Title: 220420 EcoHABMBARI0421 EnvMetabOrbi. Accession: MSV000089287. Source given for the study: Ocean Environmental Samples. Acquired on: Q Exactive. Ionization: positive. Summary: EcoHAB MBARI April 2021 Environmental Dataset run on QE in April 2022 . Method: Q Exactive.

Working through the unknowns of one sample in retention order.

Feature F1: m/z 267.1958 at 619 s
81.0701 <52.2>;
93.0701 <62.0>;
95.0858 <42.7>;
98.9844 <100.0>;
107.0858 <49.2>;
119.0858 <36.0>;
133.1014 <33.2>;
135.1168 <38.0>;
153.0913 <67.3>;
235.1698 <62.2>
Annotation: Composition C16H27O3+; not identified further. (p = 1.00).
Structure candidates for C16H26O3 [M+H]+, most likely first: COC(=O)C=C(C)CCC=C(C)CCC1OC1(C)C 15% | something else 85%
Fragment ions: 81.0701 C6H9+ | 93.0701 C7H9+ | 95.0858 C7H11+ | 107.0858 C8H11+ | 119.0858 C9H11+ | 133.1014 C10H13+ | 135.1168 C10H15+ | 153.0913 C9H13O2+ | 235.1698 C15H23O2+ loss of CH4O

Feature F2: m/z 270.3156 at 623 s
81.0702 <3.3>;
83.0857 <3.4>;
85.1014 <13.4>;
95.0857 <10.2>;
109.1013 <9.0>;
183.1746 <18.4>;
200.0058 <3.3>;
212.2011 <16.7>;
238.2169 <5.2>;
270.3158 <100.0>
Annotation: Tentative composition C18H40N+. The call may need more than this one scan.

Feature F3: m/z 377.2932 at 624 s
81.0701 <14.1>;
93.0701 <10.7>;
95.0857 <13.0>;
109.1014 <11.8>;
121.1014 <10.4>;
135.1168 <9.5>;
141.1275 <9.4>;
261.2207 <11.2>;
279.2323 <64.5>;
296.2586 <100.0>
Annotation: Fragments with one fitting formula: 141.1275 C9H17O+, 135.1168 C10H15+, 121.1014 C9H13+, 109.1014 C8H13+, 95.0857 C7H11+, 93.0701 C7H9+, 81.0701 C6H9+.

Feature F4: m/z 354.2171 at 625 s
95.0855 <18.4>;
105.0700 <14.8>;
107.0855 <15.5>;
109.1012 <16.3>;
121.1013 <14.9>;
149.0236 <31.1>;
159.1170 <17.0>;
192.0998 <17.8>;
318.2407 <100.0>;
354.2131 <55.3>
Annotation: Neutral losses: HCl to 318.2407. Fragments with one fitting formula: 159.1170 C12H15+, 121.1013 C9H13+, 109.1012 C8H13+, 107.0855 C8H11+, 105.0700 C8H9+, 95.0855 C7H11+.

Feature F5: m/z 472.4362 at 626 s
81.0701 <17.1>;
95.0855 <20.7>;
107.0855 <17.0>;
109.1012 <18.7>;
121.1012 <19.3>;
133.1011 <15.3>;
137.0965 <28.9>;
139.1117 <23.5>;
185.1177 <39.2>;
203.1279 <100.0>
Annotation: Tentative composition C28H58NO4+. (p = 0.56).
Fragment ions: 81.0701 C6H9+ | 95.0855 C7H11+ | 107.0855 C8H11+ | 109.1012 C8H13+ | 121.1012 C9H13+ | 133.1011 C10H13+ | 137.0965 C9H13O+ | 139.1117 C9H15O+ | 185.1177 C10H17O3+ | 203.1279 C10H19O4+

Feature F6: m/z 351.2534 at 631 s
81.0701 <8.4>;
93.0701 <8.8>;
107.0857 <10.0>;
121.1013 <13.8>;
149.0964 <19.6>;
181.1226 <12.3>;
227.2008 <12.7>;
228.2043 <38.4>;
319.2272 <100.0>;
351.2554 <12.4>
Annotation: Likely formula C21H34O4 ([M+H]+, ion C21H35O4+). (p = 0.87).
Fragment ions: 81.0701 C6H9+ | 93.0701 C7H9+ | 107.0857 C8H11+ | 121.1013 C9H13+ | 149.0964 C10H13O+ | 181.1226 C11H17O2+ | 227.2008 C14H27O2+ | 319.2272 C20H31O3+ loss of CH4O | 351.2554 C21H35O4+ precursor

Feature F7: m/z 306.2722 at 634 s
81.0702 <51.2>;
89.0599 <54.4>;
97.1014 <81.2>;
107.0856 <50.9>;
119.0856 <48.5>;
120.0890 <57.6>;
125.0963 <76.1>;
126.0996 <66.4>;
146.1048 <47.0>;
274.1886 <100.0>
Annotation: Fragments with one fitting formula: 97.1014 C7H13+, 89.0599 C4H9O2+, 81.0702 C6H9+. Commonly read as 89.0599 (polyethylene glycol unit), though other structures fit.

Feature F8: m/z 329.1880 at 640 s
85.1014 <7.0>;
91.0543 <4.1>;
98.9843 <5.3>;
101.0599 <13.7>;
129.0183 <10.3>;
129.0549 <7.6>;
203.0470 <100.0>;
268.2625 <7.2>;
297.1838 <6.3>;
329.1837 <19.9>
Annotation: Fragments with one fitting formula: 129.0549 C6H9O3+, 129.0183 C5H5O4+, 101.0599 C5H9O2+, 85.1014 C6H13+. Tentative formulas, best first: C17H30O4P+ 0.15.

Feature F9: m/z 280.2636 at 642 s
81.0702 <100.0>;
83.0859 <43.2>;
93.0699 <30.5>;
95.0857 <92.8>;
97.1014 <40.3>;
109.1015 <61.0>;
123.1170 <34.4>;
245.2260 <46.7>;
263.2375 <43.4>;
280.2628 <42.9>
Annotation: Probably FA 18:2 amide, C18H33NO, as [M+H]+. (p = 0.78).
Fragment ions: 81.0702 C6H9+ | 83.0859 C6H11+ | 93.0699 C7H9+ | 95.0857 C7H11+ | 97.1014 C7H13+ | 109.1015 C8H13+ | 123.1170 C9H15+ | 245.2260 C18H29+ loss of H2O + NH3 | 263.2375 C18H31O+ loss of NH3 | 280.2628 C18H34NO+ precursor

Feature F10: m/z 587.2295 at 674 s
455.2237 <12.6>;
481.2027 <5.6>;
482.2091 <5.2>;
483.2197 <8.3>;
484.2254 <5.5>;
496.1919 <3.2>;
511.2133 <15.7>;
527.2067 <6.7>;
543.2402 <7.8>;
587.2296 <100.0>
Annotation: Likely formula C35H30N4O5 ([M+H]+, ion C35H31N4O5+). Likely class: Tetrapyrroles and derivatives. (p = 0.72).
Structure candidates for C35H30N4O5 [M+H]+, most likely first: C=CC1=C(C)c2cc3[nH]c(c(C=CC(=O)O)c3C)c3c4nc(cc5[nH]c(cc1n2)c(C)c5C=C)C(C)=C4C(=O)C3C(=O)OC 44% | something else 56%
Fragment ions: 455.2237 C31H27N4+ | 484.2254 C32H28N4O+• | 496.1919 C34H26NO3+ loss of CH5N3O2 | 511.2133 C33H27N4O2+ loss of C2H4O3 | 543.2402 C34H31N4O3+ loss of CO2 | 587.2296 C35H31N4O5+ precursor

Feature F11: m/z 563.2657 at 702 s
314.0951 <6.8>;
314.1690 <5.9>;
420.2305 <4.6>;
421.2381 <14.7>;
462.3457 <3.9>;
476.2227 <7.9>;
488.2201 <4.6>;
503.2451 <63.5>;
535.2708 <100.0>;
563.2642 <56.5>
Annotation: Tentative composition C34H35N4O4+. Likely class: Tetrapyrroles and derivatives. (p = 0.82).
Structure candidates for C34H34N4O4 [M+H]+, most likely first: C=CC1=C(C)c2cc3[nH]c(cc4nc(cc5[nH]c(cc1n2)c(C)c5CCC(=O)O)C(CCOC=O)=C4C)c(C)c3C=C 20% | something else 80%
Fragment ions: 476.2227 C32H30NO3+ loss of C2H5N3O | 503.2451 C32H31N4O2+ loss of C2H4O2 | 535.2708 C33H35N4O3+ loss of CO | 563.2642 C34H35N4O4+ precursor

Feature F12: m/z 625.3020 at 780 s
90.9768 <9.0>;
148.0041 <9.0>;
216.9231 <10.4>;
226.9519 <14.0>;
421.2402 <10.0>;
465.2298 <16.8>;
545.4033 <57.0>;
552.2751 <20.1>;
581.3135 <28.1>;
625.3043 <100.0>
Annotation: Likely formula C36H40N4O6 ([M+H]+, ion C36H41N4O6+). Likely class: Tetrapyrroles and derivatives. A better scan would help confirm this. (p = 0.90).
Structure candidates for C36H40N4O6 [M+H]+, most likely first: C=Cc1c(C)c2cc3nc(c(CC(=O)OC)c4nc(cc5[nH]c(cc1[nH]2)c(C)c5CC)C(C)=C4C(=O)O)C(CCC(=O)OC)C3C 20% | something else 80%
Fragment ions: 421.2402 C28H29N4+ | 465.2298 C29H29N4O2+ | 552.2751 C35H38NO5+ loss of CH3N3O | 581.3135 C35H41N4O4+ loss of CO2 | 625.3043 C36H41N4O6+ precursor

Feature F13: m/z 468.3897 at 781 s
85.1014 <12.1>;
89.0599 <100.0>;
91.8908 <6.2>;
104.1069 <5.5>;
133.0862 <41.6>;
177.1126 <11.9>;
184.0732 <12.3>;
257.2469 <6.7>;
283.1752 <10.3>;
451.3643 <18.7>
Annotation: Tentatively Hexaethylene glycol monododecyl ether, CCCCCCCCCCCCOCCOCCOCCOCCOCCOCCO or a related isomer (C24H50O7, [M+NH4]+). Likely class: Organooxygen compounds. (p = 0.61).
Structure candidates for C24H50O7 [M+NH4]+, most likely first: Hexaethylene glycol monododecyl ether, CCCCCCCCCCCCOCCOCCOCCOCCOCCOCCO 61% | something else 39%
Fragment ions: 85.1014 C6H13+ | 257.2469 C16H33O2+ | 283.1752 C12H27O7+ | 451.3643 C24H51O7+ loss of NH3
